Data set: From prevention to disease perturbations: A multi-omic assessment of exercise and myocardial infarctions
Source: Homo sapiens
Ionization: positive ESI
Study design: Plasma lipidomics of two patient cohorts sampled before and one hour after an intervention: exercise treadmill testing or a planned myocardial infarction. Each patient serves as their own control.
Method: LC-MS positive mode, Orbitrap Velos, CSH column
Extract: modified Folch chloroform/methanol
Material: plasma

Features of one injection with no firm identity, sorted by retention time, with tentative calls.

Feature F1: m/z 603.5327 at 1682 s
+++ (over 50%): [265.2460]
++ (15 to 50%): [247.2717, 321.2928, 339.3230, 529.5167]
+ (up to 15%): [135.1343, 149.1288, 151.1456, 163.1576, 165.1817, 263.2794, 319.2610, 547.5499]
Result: Best ion formula, uncertain: C39H71O4+.

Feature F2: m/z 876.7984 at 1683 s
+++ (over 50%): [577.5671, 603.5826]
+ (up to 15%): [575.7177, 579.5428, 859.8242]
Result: The ion is C55H106NO6+. This scan alone may not settle the call.

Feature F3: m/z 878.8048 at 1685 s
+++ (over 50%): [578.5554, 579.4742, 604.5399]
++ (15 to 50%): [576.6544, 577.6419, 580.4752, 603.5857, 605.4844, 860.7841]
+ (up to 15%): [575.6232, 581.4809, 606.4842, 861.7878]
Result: Best ion formula, uncertain: C55H106NO6+. What was isolated is the M+2 isotope of that ion.

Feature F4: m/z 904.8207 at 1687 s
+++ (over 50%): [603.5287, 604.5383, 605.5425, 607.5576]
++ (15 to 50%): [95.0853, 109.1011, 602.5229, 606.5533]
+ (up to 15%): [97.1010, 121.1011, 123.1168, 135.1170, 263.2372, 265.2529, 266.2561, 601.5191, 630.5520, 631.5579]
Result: Best ion formula, uncertain: C57H108NO6+. What was isolated is the M+2 isotope of that ion.

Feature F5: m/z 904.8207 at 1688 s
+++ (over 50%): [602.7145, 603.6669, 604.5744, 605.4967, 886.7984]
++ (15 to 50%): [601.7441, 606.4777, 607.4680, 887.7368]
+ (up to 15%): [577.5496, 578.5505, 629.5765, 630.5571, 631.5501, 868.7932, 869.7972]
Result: Best ion formula, uncertain: C57H108NO6+. What was isolated is the M+2 isotope of that ion.

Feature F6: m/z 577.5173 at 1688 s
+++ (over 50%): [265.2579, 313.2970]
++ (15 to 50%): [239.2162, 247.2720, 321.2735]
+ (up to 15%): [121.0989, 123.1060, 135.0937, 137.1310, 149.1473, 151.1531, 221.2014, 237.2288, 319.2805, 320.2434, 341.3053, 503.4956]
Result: Best ion formula, uncertain: C37H69O4+. This scan alone may not settle the call.

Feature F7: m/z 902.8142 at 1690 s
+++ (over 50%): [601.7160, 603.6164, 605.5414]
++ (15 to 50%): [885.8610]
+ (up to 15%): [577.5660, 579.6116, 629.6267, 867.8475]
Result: Best ion formula, uncertain: C57H108NO6+. This scan alone may not settle the call.

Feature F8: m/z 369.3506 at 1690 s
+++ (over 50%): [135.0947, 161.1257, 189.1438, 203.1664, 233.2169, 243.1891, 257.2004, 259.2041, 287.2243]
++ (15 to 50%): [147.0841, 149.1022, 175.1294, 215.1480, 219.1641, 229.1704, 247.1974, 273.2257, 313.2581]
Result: The ion is C27H45+. This scan alone may not settle the call. Much of the strong signal is not assigned to this ion.
